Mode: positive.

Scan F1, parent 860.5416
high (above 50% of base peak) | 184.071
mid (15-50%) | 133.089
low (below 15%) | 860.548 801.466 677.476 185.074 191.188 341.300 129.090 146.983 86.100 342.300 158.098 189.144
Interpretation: Ion formula probably C48H79NO10P+. A better scan would help confirm this. Eluted at 9.0 min.

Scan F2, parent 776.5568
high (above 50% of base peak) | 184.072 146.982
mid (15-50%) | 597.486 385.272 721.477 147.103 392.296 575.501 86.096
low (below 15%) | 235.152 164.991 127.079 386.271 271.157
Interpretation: Ion formula probably C45H79NO7P+. Eluted at 9.0 min.
Peak formulas, by exact mass: 575.501 C37H67O4+ | 392.296 C27H38NO+ | 386.271 C24H36NO3+ | 86.096 C5H12N+

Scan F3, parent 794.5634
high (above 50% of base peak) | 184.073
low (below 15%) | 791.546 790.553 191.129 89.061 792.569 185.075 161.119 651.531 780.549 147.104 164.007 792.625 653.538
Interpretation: Ion formula probably C45H81NO8P+. Eluted at 9.1 min.
Peak formulas, by exact mass: 191.129 C9H19O4+

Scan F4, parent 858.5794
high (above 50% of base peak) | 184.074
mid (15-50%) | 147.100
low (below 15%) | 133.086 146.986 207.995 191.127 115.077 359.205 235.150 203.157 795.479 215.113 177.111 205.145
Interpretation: Ion C46H85NO11P+, likely [M+H]+ of C46H84NO11P; structure open. Likely class: Glycerophospholipids. Eluted at 9.1 min.
Peak formulas, by exact mass: 359.205 C18H31O7+ | 205.145 C10H21O4+ | 191.127 C9H19O4+

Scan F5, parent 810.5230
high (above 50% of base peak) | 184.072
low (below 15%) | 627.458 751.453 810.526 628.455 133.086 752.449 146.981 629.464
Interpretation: Ion C44H77NO10P+, likely [M+H]+ of C44H76NO10P; structure open. A better scan would help confirm this. Eluted at 9.1 min.
Peak formulas, by exact mass: 810.526 C44H77NO10P+ (precursor) | 752.449 C40H67NO10P+ | 751.453 C41H68O10P+
Ranked candidates: PC(DiMe(9,3)/DiMe(9,3)), CCCc1oc(CCCCCCCCC(=O)OCC(COP(=O)(O)OCC[N+](C)(C)C)OC(=O)CCCCCCCCc2oc(CCC)c(C)c2C)c(C)c1C as [M]+, p=16% | CCCCCCCCCCCCCCCC(=O)OCC(COP(=O)(O)OCC[N+](C)(C)C)OC(=O)CCCC=CCC1C=CC(=O)C1=CC1OC1CCCCC as [M+H]+, p=9% | CCCCCC(=O)C=CC=CCCCCCCCC(=O)OC(COC(=O)CCCCCCCCc1oc(CCC)c(C)c1C)COP(=O)(O)OCC[N+](C)(C)C as [M+H]+, p=6% | CCCCCC=CCC1C=CC(=O)C1=CC1OC1CCCC(=O)OC(COC(=O)CCCCCCCCCCCCCCC)COP(=O)(O)OCC[N+](C)(C)C as [M]+, p=6% | CCCCCC(=O)C=CC=CCCCCCCCC(=O)OCC(COP(=O)(O)OCC[N+](C)(C)C)OC(=O)CCCCCCCCc1oc(CCC)c(C)c1C as [M+H]+, p=6% | something else, p=57%

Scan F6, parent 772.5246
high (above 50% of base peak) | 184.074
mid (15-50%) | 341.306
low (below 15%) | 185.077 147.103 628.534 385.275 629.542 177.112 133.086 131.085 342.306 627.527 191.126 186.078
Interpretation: Ion formula probably C45H75NO7P+. Eluted at 9.2 min.
Peak formulas, by exact mass: 628.534 C40H70NO4+ | 341.306 C21H41O3+ | 147.103 C10H13N+• | 131.085 C10H11+

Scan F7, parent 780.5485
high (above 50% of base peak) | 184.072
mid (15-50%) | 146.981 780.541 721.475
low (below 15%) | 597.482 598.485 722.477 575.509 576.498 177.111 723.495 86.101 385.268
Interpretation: Ion formula probably C42H80NNaO8P+. Eluted at 9.3 min.
Peak formulas, by exact mass: 723.495 C39H73NaO8P+ | 721.475 C39H71NaO8P+ | 146.981 C2H5NaO4P+

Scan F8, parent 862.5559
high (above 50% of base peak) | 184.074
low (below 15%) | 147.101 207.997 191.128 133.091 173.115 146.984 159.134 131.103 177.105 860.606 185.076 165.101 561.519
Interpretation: A weak lead: PC 40:8;O2, C48H80NO10P, [M+H]+. Eluted at 9.3 min.
Peak formulas, by exact mass: 191.128 C9H19O4+ | 147.101 C7H15O3+ | 146.984 C4H4O4P+

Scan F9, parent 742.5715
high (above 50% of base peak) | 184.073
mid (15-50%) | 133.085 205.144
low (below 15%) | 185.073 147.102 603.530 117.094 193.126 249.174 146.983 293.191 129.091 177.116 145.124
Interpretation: Ion C42H81NO7P+, likely [M+H]+ of C42H80NO7P; structure open. Likely class: Glycerophospholipids. Eluted at 9.3 min.
Peak formulas, by exact mass: 293.191 C21H25O+ | 205.144 C10H21O4+ | 147.102 C7H15O3+ | 145.124 C8H17O2+ | 129.091 C7H13O2+

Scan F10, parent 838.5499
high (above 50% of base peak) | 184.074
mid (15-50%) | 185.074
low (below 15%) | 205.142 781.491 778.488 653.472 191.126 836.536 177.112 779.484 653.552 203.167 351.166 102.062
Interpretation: Ion formula probably C46H81NO10P+. A better scan would help confirm this. Eluted at 9.4 min.
Peak formulas, by exact mass: 781.491 C42H72NO10P+• | 779.484 C43H72O10P+ | 653.472 C34H70O9P+

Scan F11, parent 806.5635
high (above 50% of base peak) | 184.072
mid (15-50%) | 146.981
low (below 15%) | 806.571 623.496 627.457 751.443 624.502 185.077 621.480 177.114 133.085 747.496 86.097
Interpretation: Composition C46H81NO8P+; not identified further. Likely class: Glycerophospholipids. A better scan would help confirm this. Eluted at 9.4 min.
Peak formulas, by exact mass: 627.457 C39H64O4P+

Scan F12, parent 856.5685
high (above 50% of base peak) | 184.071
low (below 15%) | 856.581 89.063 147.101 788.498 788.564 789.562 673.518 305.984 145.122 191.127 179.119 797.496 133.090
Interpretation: Ion formula probably C46H83NO11P+. Eluted at 9.5 min.

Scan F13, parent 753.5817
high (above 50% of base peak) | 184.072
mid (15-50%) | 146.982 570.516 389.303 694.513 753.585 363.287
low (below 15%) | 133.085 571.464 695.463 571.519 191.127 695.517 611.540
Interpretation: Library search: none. No confident formula. Precursor loses C3H9N to 694.513. Eluted at 9.5 min.

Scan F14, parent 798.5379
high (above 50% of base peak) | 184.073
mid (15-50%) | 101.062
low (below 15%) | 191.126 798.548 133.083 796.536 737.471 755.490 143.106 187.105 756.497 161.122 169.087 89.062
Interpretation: Ion formula probably C47H77NO7P+. Eluted at 9.6 min.
Peak formulas, by exact mass: 798.548 C47H77NO7P+ (precursor) | 756.497 C44H71NO7P+ | 755.490 C44H70NO7P+• | 169.087 C9H13O3+ | 143.106 C8H15O2+

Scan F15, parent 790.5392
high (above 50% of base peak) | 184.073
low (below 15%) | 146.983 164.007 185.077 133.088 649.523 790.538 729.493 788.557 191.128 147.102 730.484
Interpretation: Composition C45H77NO8P+; not identified further. A better scan would help confirm this. Eluted at 9.7 min.
Peak formulas, by exact mass: 790.538 C45H77NO8P+ (precursor) | 649.523 C43H69O4+ | 191.128 C9H19O4+ | 146.983 C4H4O4P+

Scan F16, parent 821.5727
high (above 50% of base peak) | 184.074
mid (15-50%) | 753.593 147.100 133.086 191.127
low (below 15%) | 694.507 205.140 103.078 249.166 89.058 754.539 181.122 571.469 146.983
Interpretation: Likely the lipid PC 38:7 (C46H78NO8P, [M+NH4]+). Eluted at 9.7 min.
Peak formulas, by exact mass: 754.539 C42H77NO8P+ | 249.166 C19H21+ | 191.127 C9H19O4+ | 181.122 C11H17O2+

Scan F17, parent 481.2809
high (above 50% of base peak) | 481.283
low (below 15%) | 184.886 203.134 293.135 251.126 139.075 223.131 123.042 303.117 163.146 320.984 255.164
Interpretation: Ion formula probably C28H43NaO3P+. Another ion of the same compound would help confirm this. Eluted at 9.7 min.

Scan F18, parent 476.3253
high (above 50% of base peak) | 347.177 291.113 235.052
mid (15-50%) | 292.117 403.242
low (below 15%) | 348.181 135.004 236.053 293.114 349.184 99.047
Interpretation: [M+NH4]+ of C28H43O3P; best candidate, uncertain: bis(2,4-ditert-butylphenyl) hydrogen phosphite, CC(C)(C)c1ccc(OP(O)Oc2ccc(C(C)(C)C)cc2C(C)(C)C)c(C(C)(C)C)c1. Likely class: Benzene and substituted derivatives. Eluted at 9.7 min.
Peak formulas, by exact mass: 403.242 C24H36O3P+ | 347.177 C20H28O3P+ | 291.113 C16H20O3P+ | 235.052 C12H12O3P+
Ranked candidates for C28H43O3P [M+NH4]+: bis(2,4-ditert-butylphenyl) hydrogen phosphite, CC(C)(C)c1ccc(OP(O)Oc2ccc(C(C)(C)C)cc2C(C)(C)C)c(C(C)(C)C)c1, p=56% | something else, p=44%

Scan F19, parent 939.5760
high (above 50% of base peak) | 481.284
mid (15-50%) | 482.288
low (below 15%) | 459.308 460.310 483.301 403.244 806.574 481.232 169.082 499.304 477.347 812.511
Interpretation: Ion C56H86NaO6P2+, likely [2M+Na]+ of C28H43O3P; structure open. Another ion of the same compound would help confirm this. Eluted at 9.7 min.

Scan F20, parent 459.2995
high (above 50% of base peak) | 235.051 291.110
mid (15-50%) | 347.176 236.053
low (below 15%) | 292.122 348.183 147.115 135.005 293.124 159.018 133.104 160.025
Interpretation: Ion formula probably C28H44O3P+. Another ion of the same compound would help confirm this. Eluted at 9.7 min.
Peak formulas, by exact mass: 347.176 C20H28O3P+ | 235.051 C12H12O3P+

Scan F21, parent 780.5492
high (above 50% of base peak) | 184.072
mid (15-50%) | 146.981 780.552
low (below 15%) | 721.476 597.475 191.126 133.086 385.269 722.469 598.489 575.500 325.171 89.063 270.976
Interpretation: Ion C44H79NO8P+, likely [M+H]+ of C44H78NO8P; structure open. Likely class: Glycerophospholipids. Eluted at 9.8 min.
Peak formulas, by exact mass: 780.552 C44H79NO8P+ (precursor) | 721.476 C41H70O8P+

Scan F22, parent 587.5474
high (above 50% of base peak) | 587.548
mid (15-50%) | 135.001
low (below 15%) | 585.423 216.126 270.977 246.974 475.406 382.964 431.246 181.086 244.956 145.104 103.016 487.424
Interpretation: Composition C36H72N2NaO2+; not identified further. Another ion of the same compound would help confirm this. Eluted at 9.8 min.

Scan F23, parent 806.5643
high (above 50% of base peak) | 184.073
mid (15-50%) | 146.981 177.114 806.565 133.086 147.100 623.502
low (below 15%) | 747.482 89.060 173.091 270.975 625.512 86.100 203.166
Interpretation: Ion C46H81NO8P+, likely [M+H]+ of C46H80NO8P; structure open. Eluted at 9.9 min.
Peak formulas, by exact mass: 806.565 C46H81NO8P+ (precursor) | 203.166 C11H23O3+

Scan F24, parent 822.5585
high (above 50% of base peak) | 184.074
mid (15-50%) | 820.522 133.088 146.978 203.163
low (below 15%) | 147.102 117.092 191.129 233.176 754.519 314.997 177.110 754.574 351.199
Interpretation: Ion formula probably C46H81NO9P+. Eluted at 9.9 min.
Peak formulas, by exact mass: 754.519 C45H73NO6P+ | 233.176 C12H25O4+ | 203.163 C11H23O3+ | 191.129 C9H19O4+ | 147.102 C7H15O3+ | 117.092 C6H13O2+

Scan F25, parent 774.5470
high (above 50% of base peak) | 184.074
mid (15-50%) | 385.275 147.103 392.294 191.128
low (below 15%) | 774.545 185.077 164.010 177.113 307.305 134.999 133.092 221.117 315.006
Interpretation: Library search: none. No confident formula. Small ions: 147.103 C7H15O3+. Eluted at 10.0 min.

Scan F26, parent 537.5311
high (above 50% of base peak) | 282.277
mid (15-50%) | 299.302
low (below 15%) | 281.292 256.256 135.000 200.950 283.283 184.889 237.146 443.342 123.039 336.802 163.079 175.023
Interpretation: Ion C34H69N2O2+, likely [M+H]+ of C34H68N2O2; structure open. Eluted at 10.0 min.

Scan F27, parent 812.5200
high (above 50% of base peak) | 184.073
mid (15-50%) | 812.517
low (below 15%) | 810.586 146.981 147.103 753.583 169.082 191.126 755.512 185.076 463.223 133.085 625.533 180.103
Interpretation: Ion formula probably C47H75NO8P+. A better scan would help confirm this. Eluted at 10.1 min.
Peak formulas, by exact mass: 812.517 C47H75NO8P+ (precursor) | 625.533 C45H69O+ | 463.223 C25H36O6P+ | 180.103 C10H14NO2+ | 147.103 C7H15O3+

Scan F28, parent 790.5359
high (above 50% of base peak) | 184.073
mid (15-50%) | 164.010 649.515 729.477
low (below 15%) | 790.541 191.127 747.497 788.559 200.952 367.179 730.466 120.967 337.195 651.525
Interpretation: Ion formula probably C45H77NO8P+. Eluted at 10.2 min.
Peak formulas, by exact mass: 790.541 C45H77NO8P+ (precursor) | 747.497 C43H72O8P+ | 729.477 C42H68NO7P+• | 164.010 C4H7NO4P+

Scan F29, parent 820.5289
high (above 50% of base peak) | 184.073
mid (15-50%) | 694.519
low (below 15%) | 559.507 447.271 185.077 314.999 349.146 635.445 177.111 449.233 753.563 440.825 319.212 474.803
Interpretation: Ion formula probably C42H79NO12P+. Eluted at 10.3 min.
Peak formulas, by exact mass: 694.519 C40H73NO6P+ | 559.507 C37H67O3+ | 349.146 C22H21O4+ | 319.212 C16H31O6+

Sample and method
Organism or sample type: Mus musculus
Acquired on: maXis 4G
Study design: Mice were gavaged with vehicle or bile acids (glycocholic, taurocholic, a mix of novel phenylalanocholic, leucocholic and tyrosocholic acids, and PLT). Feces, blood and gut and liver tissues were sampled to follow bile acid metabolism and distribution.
This injection: material: blood; treatment: glycocholic acid gavage; extract: methanol-water (7:3)
Project: Bile acids gavage experiment
Repository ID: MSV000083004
